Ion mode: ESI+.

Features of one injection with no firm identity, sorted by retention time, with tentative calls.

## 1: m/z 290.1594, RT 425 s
83.049 [19][C5H7O+]  99.044 [64][C5H7O2+ (loss of C8H17NO4)]  100.075 [20]  101.060 [23][C5H9O2+ (loss of C8H15NO4)]  125.096 [21][C8H13O+ (loss of C5H11NO5)]  127.039 [100][C6H7O3+ (loss of C7H17NO3)]  127.075 [36][C7H11O2+ (loss of C6H13NO4)]  128.071 [9]  144.066 [37]  167.106 [20][C10H15O2+ (loss of C3H9NO4)]  169.086 [90][C9H13O3+ (loss of C4H11NO3)]  209.154 [28]  227.128 [32][C12H19O4+ (loss of CH5NO2)]  272.113 [50]
What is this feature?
Best ion formula, uncertain: C13H24NO6+. Confidence 0.87.

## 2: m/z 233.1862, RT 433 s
97.101 [2]  107.086 [6][C8H11+ (loss of C3H14N2O3)]  124.112 [2]  125.096 [5][C8H13O+ (loss of C3H12N2O2)]  135.080 [5]  142.122 [4][C8H16NO+ (loss of C3H9NO2)]  152.107 [3]  153.091 [7]  166.946 [4]  170.118 [100][C9H16NO2+ (loss of C2H9NO)]  184.957 [4]  188.128 [12][C9H18NO3+ (loss of C2H7N)]  194.941 [19]  212.951 [14]
Best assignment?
C11H25N2O3+; most likely C11H21NO3 as [M+NH4]+. No structure assigned. Confidence 0.82.
Candidates for C11H21NO3 [M+NH4]+, with the chance of each: CN(C)C(=O)CCCCCCCC(=O)O (in silico), p=0.08 | ethyl 9-amino-9-oxononanoate, CCOC(=O)CCCCCCCC(N)=O, p=0.06 | something else, p=0.86

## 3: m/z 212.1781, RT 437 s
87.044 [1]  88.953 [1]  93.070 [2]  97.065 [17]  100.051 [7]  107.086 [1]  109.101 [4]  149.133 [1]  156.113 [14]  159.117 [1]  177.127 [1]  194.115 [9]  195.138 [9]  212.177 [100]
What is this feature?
Unknown.

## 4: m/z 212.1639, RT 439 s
81.070 [8][C6H9+ (loss of C6H13NO2)]  83.086 [4]  87.044 [7][C4H7O2+ (loss of C8H15N)]  88.953 [7]  93.070 [4][C7H9+ (loss of C5H13NO2)]  97.065 [77][C6H9O+ (loss of C6H13NO)]  107.086 [8][C8H11+ (loss of C4H11NO2)]  109.101 [10][C8H13+ (loss of C4H9NO2)]  125.096 [7][C8H13O+ (loss of C4H9NO)]  156.113 [9]  177.127 [13][C12H17O+ (loss of H2O + NH3)]  194.115 [100]  195.138 [47][C12H19O2+ (loss of NH3)]  212.164 [28][precursor]
What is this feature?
Composition C12H22NO2+; not identified further. Confidence 0.99.

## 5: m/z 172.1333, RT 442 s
81.070 [5][C6H9+ (loss of C3H9NO2)]  83.086 [5][C6H11+ (loss of C3H7NO2)]  89.940 [3]  91.054 [3]  95.086 [7][C7H11+ (loss of C2H7NO2)]  107.950 [3]  109.101 [100][C8H13+ (loss of CH5NO2)]  111.080 [4][C7H11O+ (loss of C2H7NO)]  119.086 [8][C9H11+ (loss of 2 H2O + NH3)]  125.961 [4]  130.966 [8]  137.096 [7][C9H13O+ (loss of H2O + NH3)]  148.977 [18]  155.107 [13][C9H15O2+ (loss of NH3)]
Which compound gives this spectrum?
C9H18NO2+; most likely C9H14O2 as [M+NH4]+. No structure assigned. Confidence 0.82.

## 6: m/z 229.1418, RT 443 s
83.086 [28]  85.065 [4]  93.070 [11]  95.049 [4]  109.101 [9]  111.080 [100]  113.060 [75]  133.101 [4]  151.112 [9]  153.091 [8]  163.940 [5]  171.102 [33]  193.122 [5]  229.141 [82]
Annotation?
Fragments with one fitting formula: 171.102 C9H15O3+, 151.112 C10H15O+, 111.080 C7H11O+, 109.101 C8H13+, 93.070 C7H9+, 83.086 C6H11+.

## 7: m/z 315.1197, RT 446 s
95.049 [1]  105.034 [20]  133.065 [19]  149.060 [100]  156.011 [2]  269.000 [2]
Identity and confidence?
Ranked ion formulas (unconfirmed): C14H23N2O2S2+ 0.33; C16H20NaO5+ 0.09.

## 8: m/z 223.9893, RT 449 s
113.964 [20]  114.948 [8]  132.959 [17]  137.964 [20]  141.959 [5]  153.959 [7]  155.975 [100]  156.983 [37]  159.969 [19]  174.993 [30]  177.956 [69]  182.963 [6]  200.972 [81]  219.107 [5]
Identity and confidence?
Likely inorganic or metal-containing ion. Confidence 0.80.

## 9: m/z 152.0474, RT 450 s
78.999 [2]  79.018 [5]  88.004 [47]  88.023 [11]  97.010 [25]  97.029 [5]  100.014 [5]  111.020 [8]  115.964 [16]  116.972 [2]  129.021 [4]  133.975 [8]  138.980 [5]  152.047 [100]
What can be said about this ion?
Fragments with one fitting formula: 97.029 C5H5O2+, 79.018 C5H3O+.

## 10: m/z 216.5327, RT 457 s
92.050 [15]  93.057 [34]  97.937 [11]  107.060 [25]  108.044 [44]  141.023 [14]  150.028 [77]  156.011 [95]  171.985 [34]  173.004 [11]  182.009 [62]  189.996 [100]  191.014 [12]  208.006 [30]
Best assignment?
No confident match or formula.

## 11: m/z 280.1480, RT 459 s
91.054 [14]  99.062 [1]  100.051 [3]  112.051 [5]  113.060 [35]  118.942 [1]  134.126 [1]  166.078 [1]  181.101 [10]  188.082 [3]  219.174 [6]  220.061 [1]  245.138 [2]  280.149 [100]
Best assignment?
Fragments with one fitting formula: 100.051 C3H6N3O+, 91.054 C7H7+. Possible markers: 91.054 (benzyl or tropylium).

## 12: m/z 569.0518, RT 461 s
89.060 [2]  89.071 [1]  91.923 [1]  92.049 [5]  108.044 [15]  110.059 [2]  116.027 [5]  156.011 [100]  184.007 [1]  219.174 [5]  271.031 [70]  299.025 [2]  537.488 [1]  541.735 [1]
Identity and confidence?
Fragments with one fitting formula: 108.044 C6H6NO+, 92.049 C6H6N+.

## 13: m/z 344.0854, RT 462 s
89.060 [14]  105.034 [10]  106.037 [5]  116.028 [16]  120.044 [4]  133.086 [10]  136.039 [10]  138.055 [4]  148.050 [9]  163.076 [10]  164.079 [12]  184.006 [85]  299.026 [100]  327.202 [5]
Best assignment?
Fragments with one fitting formula: 133.086 C6H13O3+, 89.060 C4H9O2+. Ranked ion formulas (unconfirmed): C14H13F3N3O4+ 0.36.

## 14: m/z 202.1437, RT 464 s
81.070 [7][C6H9+ (loss of C4H11NO3)]  93.070 [8][C7H9+ (loss of C3H11NO3)]  97.065 [4][C6H9O+ (loss of C4H11NO2)]  97.101 [8][C7H13+ (loss of C3H7NO3)]  107.086 [4][C8H11+ (loss of C2H9NO3)]  111.117 [4]  121.101 [36][C9H13+ (loss of CH7NO3)]  138.128 [18][C9H16N+ (loss of CH2O2 + H2O)]  139.112 [23][C9H15O+ (loss of CH5NO2)]  149.096 [10][C10H13O+ (loss of 2 H2O + NH3)]  156.138 [13][C9H18NO+ (loss of CH2O2)]  166.123 [5][C10H16NO+ (loss of 2 H2O)]  167.107 [5][C10H15O2+ (loss of H2O + NH3)]  184.133 [100][C10H18NO2+ (loss of H2O)]
Identity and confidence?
[M+H]+ of C10H19NO3; best candidate, uncertain: 10-amino-10-oxodecanoic acid, NC(=O)CCCCCCCCC(=O)O. Confidence 0.62.
Candidates for C10H19NO3 [M+H]+, with the chance of each: 10-amino-10-oxodecanoic acid, NC(=O)CCCCCCCCC(=O)O, p=0.62 | 8-amino-3,6-dimethyl-8-oxooctanoic acid, CC(CCC(C)CC(=O)O)CC(N)=O, p=0.08 | something else, p=0.30

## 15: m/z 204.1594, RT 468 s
84.081 [6][C5H10N+ (loss of C5H12O3)]  88.039 [6][C3H6NO2+ (loss of C7H16O)]  96.044 [1]  102.055 [4][C4H8NO2+ (loss of C6H14O)]  102.091 [19][C5H12NO+ (loss of C5H10O2)]  114.055 [2]  123.081 [1]  126.055 [3]  130.086 [1]  139.982 [2]  142.159 [13][C9H20N+ (loss of CH2O3)]  144.102 [32][C7H14NO2+ (loss of C3H8O)]  148.097 [26][C6H14NO3+ (loss of C4H8)]  204.159 [100][precursor]
Annotation?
C10H22NO3+; most likely C10H21NO3 as [M+H]+. No structure assigned. Confidence 0.78.
Candidates for C10H21NO3 [M+H]+, with the chance of each: CCCC[N+]([O-])(CCCC)CC(=O)O (in silico), p=0.19 | something else, p=0.81
